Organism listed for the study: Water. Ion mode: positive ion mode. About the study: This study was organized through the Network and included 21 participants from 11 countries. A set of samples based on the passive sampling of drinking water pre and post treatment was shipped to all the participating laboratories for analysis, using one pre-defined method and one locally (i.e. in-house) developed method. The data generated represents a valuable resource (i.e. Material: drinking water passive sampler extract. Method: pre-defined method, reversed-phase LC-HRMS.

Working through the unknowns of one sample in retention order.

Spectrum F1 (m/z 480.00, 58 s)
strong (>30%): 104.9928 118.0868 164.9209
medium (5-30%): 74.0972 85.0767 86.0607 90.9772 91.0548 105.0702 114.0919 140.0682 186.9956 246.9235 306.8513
Likely inorganic or metal-containing ion. This scan alone may not settle the call. Confidence 0.78.

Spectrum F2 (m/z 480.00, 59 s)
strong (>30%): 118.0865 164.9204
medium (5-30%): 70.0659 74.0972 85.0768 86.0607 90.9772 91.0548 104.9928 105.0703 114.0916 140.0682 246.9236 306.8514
Likely inorganic or metal-containing ion. This scan alone may not settle the call. Confidence 0.78.

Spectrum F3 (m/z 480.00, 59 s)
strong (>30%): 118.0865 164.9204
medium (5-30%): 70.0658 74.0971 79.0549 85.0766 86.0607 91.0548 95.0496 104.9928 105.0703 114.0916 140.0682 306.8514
Likely inorganic or metal-containing ion. This scan alone may not settle the call. Confidence 0.78.
